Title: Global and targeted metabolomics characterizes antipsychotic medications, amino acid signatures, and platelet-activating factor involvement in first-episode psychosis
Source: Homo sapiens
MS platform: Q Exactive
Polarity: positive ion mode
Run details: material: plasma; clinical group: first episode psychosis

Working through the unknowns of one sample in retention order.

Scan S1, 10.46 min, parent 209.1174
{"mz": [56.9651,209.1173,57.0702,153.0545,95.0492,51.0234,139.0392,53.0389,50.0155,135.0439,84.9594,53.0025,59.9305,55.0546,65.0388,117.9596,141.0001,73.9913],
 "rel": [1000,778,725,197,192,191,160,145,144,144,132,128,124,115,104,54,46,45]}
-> Best ion formula, uncertain: C12H17O3+.
Assigned peaks: m/z 209.1173 precursor | m/z 153.0545 C8H9O3+ (C4H8 lost) | m/z 139.0392 C7H7O3+ (C5H10 lost) | m/z 135.0439 C8H7O2+ (C4H10O lost) | m/z 95.0492 C6H7O+ (C6H10O2 lost) | m/z 65.0388 C5H5+ (C7H12O3 lost) | m/z 57.0702 C4H9+ (C8H8O3 lost) | m/z 55.0546 C4H7+ (C8H10O3 lost) | m/z 53.0389 C4H5+ (C8H12O3 lost) | m/z 53.0025 C3HO+ (C9H16O2 lost) | m/z 51.0234 C4H3+ (C8H14O3 lost) | m/z 50.0155 C4H2+•

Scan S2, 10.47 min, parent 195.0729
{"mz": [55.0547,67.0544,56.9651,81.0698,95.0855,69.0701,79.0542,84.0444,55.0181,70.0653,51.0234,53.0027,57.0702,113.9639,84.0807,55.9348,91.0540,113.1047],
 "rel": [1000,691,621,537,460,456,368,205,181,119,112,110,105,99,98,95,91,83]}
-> Fragments with one fitting formula: 84.0807 C5H10N+, 84.0444 C4H6NO+, 70.0653 C4H8N+, 69.0701 C5H9+, 67.0544 C5H7+, 57.0702 C4H9+, 55.0547 C4H7+, 55.0181 C3H3O+, 51.0234 C4H3+. Possible markers: 84.0444 (glutamate or glutamine fragment). Formula: undetermined. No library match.

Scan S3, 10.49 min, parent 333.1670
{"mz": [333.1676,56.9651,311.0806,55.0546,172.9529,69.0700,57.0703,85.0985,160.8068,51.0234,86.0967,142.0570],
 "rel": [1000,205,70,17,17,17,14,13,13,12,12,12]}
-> Ion formula C17H26NaO5+; adduct and structure open. This ion alone may not settle the call.

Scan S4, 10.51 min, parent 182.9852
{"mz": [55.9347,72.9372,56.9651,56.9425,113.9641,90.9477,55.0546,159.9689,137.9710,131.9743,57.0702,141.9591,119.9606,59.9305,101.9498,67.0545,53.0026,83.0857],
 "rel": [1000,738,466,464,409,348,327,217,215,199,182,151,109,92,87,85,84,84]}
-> Reads as inorganic or metal-containing ion.

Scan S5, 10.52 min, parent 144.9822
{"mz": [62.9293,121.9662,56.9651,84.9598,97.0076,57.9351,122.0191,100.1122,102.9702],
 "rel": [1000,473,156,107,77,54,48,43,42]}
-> Reads as inorganic or metal-containing ion.

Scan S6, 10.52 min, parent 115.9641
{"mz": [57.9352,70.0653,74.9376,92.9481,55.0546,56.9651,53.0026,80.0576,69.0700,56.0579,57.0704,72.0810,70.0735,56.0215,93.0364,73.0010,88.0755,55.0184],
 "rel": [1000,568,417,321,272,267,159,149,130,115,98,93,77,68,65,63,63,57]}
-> Probably not a sample metabolite as such: nickel adduct ion, NiC2H4NO+.

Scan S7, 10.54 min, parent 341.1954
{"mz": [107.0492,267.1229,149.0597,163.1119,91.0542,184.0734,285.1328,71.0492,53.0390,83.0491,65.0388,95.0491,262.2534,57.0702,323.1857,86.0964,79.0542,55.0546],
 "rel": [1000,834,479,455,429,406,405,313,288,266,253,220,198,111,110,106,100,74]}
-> Precursor loses H2O to 323.1857, C4H8 to 285.1328. Fragments with one fitting formula: 91.0542 C7H7+, 86.0964 C5H12N+, 79.0542 C6H7+, 65.0388 C5H5+, 57.0702 C4H9+, 55.0546 C4H7+, 53.0390 C4H5+. Possible markers: 91.0542 (benzyl or tropylium). Formula: undetermined. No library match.

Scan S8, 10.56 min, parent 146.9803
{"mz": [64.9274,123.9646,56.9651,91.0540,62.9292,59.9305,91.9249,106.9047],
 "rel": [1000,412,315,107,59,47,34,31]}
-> Reads as inorganic or metal-containing ion.

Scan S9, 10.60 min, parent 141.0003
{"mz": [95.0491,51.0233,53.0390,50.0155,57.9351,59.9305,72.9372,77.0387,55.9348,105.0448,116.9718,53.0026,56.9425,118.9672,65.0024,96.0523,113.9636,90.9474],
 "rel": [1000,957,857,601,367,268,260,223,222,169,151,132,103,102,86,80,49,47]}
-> Ion formula C6H5O2S+; adduct and structure open. Class: Benzene and substituted derivatives.
Assigned peaks: m/z 77.0387 C6H5+ (O2S lost) | m/z 65.0024 C4HO+ (C2H4OS lost) | m/z 53.0390 C4H5+ (C2O2S lost) | m/z 53.0026 C3HO+ (C3H4OS lost) | m/z 51.0233 C4H3+ (C2H2O2S lost) | m/z 50.0155 C4H2+•

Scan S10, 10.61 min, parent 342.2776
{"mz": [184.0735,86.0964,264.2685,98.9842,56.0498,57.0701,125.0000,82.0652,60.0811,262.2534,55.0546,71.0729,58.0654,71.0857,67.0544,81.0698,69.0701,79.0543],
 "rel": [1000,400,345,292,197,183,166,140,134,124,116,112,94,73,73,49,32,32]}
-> Fragments with one fitting formula: 86.0964 C5H12N+, 82.0652 C5H8N+, 71.0857 C5H11+, 67.0544 C5H7+, 60.0811 C3H10N+, 58.0654 C3H8N+, 57.0701 C4H9+, 56.0498 C3H6N+, 55.0546 C4H7+. Formula: undetermined. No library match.

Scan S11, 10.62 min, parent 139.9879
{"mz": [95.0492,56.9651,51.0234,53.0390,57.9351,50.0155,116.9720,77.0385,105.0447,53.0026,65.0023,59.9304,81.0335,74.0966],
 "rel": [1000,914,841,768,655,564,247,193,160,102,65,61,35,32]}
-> Formula: undetermined. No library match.

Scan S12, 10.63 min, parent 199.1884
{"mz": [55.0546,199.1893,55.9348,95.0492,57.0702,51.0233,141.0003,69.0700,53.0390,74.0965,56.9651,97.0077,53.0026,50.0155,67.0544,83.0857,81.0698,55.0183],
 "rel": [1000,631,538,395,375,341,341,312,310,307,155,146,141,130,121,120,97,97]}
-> Likely formula C12H23NO ([M+H]+, ion C12H24NO+). The selected precursor is its M+1 isotope peak.

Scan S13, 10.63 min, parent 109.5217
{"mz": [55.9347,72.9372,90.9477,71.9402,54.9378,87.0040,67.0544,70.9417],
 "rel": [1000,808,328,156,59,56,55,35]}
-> Reads as inorganic or metal-containing ion.

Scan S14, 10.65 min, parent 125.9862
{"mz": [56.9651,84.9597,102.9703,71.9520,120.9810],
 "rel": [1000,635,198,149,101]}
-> Reads as inorganic or metal-containing ion.

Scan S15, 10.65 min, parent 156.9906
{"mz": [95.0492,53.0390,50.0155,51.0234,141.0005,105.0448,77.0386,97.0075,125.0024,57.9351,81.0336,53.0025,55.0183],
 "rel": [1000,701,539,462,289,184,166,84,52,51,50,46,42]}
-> Formula: undetermined. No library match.

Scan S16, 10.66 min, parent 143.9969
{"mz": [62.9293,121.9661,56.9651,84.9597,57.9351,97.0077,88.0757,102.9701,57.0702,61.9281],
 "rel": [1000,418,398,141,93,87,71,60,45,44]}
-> Reads as inorganic or metal-containing ion.

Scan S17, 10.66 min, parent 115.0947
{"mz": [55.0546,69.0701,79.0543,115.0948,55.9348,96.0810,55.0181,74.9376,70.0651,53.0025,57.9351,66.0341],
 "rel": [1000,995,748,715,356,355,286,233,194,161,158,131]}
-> Tentatively Caprolactam, OC1=NCCCCC1 (C6H11NO, [M+H]+). The selected precursor is its M+1 isotope peak.

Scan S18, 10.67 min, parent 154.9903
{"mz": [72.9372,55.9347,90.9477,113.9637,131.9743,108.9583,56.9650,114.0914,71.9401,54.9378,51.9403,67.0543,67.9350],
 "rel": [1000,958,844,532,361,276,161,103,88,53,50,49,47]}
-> Reads as inorganic or metal-containing ion.

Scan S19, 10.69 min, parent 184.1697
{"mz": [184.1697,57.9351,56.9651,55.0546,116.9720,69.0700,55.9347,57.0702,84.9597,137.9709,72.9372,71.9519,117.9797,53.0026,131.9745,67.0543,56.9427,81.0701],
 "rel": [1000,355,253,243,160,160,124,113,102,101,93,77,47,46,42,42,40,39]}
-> Best ion formula, uncertain: C11H22NO+.

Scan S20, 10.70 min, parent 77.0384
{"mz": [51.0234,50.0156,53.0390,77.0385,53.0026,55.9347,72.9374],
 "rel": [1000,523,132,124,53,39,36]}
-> Best ion formula, uncertain: C6H5+.
Assigned peaks: m/z 77.0385 precursor | m/z 51.0234 C4H3+ (C2H2 lost) | m/z 50.0156 C4H2+•

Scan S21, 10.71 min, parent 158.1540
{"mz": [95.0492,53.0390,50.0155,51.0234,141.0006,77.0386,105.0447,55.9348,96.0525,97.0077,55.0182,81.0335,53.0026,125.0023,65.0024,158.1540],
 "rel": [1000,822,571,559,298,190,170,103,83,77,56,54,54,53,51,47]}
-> Best ion formula, uncertain: C9H20NO+. The call may need more than this one scan.

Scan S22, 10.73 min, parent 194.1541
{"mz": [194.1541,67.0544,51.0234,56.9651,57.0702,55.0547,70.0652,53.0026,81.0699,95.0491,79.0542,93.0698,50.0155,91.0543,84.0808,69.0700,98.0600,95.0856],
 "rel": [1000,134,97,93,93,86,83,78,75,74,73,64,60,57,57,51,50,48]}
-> Best ion formula, uncertain: C12H20NO+.
Assigned peaks: m/z 194.1541 precursor | m/z 98.0600 C5H8NO+ (C7H12 lost) | m/z 95.0856 C7H11+ (C5H9NO lost) | m/z 95.0491 C6H7O+ (C6H13N lost) | m/z 93.0698 C7H9+ (C5H11NO lost) | m/z 91.0543 C7H7+ (C5H13NO lost) | m/z 84.0808 C5H10N+ (C7H10O lost) | m/z 81.0699 C6H9+ (C6H11NO lost) | m/z 79.0542 C6H7+ (C6H13NO lost) | m/z 70.0652 C4H8N+ (C8H12O lost) | m/z 69.0700 C5H9+ (C7H11NO lost) | m/z 67.0544 C5H7+ (C7H13NO lost) | m/z 57.0702 C4H9+ (C8H11NO lost) | m/z 55.0547 C4H7+ (C8H13NO lost) | m/z 53.0026 C3HO+ (C9H19N lost) | m/z 51.0234 C4H3+ (C8H17NO lost) | m/z 50.0155 C4H2+•

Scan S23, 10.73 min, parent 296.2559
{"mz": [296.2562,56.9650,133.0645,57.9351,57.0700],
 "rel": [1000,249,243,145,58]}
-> Ion formula C16H35NNaO2+; adduct and structure open. This ion alone may not settle the call.

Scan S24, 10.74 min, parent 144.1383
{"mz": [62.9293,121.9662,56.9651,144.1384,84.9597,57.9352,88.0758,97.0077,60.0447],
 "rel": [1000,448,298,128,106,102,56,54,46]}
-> Ion formula C8H18NO+; adduct and structure open. Much of the strong signal is not assigned to this ion.

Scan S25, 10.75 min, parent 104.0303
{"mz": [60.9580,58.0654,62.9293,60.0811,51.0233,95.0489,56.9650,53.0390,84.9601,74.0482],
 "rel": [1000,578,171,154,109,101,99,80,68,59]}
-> Formula: undetermined. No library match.
